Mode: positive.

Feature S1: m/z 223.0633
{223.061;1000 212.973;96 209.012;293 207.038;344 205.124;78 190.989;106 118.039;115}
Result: Probably not a sample metabolite as such: calcium adduct ion, CaC10H15O3+. A better scan would help confirm this. Estimated probability 0.78. Retention time: 301 s.

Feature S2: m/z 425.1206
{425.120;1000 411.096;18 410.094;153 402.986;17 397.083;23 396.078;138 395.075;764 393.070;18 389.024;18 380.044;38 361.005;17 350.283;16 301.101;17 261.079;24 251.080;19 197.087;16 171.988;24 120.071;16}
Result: Likely formula C21H22O8 ([M+Na]+, ion C21H22NaO8+). A better scan would help confirm this. Estimated probability 0.80. Retention time: 317 s.
Peak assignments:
  m/z 395.075 C19H16NaO8+ (loss of C2H6)
  m/z 425.120 C21H22NaO8+ precursor

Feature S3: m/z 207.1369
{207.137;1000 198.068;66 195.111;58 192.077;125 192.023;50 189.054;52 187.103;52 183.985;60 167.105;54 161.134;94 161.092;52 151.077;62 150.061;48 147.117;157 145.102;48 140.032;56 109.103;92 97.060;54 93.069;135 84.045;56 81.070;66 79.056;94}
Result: Tentative composition C13H19O2+. Retention time: 304 s.

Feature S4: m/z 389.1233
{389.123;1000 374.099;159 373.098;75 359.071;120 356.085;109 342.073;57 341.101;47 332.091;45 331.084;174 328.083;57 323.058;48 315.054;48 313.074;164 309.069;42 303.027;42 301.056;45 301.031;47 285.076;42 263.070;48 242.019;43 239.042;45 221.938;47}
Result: Likely formula C20H20O8 ([M+H]+, ion C20H21O8+). Retention time: 323 s.

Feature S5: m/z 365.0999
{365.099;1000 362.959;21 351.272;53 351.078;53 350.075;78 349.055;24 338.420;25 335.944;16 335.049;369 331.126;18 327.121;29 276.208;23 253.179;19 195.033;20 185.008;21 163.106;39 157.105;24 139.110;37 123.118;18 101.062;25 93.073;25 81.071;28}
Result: Likely formula C19H18O6 ([M+Na]+, ion C19H18NaO6+). Estimated probability 0.84. Retention time: 318 s.
Possible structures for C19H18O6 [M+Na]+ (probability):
  zapotin, COc1cccc(OC)c1-c1cc(=O)c2c(OC)c(OC)ccc2o1, p=13%
  5-methoxy-2-(2,3,4-trimethoxyphenyl)chromen-4-one, COc1ccc(-c2cc(=O)c3c(OC)cccc3o2)c(OC)c1OC, p=4%
  COc1cc(O)c2c(=O)c(OC)c(-c3ccc(C)c(OC)c3)oc2c1, p=3%
  other, p=80%
Peak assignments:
  m/z 185.008 C7H5O6+ (loss of C12H13Na)
  m/z 335.049 C17H12NaO6+ (loss of C2H6)
  m/z 365.099 C19H18NaO6+ precursor

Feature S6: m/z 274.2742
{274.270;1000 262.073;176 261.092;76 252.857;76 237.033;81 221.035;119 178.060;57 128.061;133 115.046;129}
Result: Tentative composition C16H36NO2+. A better scan would help confirm this. Retention time: 321 s.

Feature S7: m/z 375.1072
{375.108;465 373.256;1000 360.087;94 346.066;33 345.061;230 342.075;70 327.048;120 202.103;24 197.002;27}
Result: Composition C19H19O8+; not identified further. A better scan would help confirm this. Much of the strong signal is not assigned to this ion. Retention time: 319 s.

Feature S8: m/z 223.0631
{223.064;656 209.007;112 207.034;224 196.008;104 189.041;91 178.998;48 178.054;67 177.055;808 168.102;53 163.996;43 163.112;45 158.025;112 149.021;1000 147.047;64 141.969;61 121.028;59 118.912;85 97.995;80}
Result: Probably not a sample metabolite as such: calcium adduct ion, CaC10H15O3+. Estimated probability 0.80. Retention time: 307 s.

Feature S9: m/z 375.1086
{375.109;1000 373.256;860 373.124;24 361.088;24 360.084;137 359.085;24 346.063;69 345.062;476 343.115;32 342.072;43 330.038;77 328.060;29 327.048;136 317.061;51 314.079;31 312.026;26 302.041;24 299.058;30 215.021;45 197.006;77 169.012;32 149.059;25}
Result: Composition C19H19O8+; not identified further. Retention time: 317 s.

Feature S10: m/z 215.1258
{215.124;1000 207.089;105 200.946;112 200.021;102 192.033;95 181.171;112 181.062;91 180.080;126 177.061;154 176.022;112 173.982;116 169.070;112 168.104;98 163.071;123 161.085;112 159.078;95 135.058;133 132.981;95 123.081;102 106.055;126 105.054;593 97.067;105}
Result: No confident formula. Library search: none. Retention time: 310 s.

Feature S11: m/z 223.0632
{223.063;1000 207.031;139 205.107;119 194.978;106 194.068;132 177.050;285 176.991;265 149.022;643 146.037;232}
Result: Probably not a sample metabolite as such: calcium adduct ion, CaC10H15O3+. A better scan would help confirm this. Estimated probability 0.78. Retention time: 309 s.

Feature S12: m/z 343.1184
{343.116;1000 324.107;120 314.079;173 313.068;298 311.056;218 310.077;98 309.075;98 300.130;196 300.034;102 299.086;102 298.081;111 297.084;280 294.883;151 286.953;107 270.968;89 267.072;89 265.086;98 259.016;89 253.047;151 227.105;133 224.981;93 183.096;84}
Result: Tentative composition C19H19O6+. Retention time: 323 s.

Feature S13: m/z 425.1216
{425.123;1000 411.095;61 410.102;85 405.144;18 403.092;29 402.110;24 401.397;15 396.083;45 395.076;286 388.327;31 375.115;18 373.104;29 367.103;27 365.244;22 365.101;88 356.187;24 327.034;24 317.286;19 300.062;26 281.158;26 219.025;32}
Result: Likely formula C21H22O8 ([M+Na]+, ion C21H22NaO8+). A better scan would help confirm this. Estimated probability 0.85. Retention time: 318 s.
Peak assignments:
  m/z 219.025 C9H8NaO5+
  m/z 395.076 C19H16NaO8+ (loss of C2H6)
  m/z 425.123 C21H22NaO8+ precursor

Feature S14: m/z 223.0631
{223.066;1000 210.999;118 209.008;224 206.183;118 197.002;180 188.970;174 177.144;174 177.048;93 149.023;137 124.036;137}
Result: Probably not a sample metabolite as such: calcium adduct ion, CaC10H15O3+. A better scan would help confirm this. Estimated probability 0.78. Retention time: 311 s.

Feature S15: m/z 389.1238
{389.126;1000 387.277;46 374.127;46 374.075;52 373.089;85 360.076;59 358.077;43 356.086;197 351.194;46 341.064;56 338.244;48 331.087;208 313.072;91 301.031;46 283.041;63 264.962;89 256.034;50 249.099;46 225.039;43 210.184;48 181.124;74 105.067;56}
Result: Tentative composition C20H21O8+. Retention time: 324 s.

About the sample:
Organism or sample type: Citrus sinensis
Acquired on: maXis 4G
Study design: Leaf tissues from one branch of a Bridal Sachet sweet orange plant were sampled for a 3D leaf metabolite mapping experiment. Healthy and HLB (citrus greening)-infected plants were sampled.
Sample: extract: ethanol (100%); material: leaf
Study: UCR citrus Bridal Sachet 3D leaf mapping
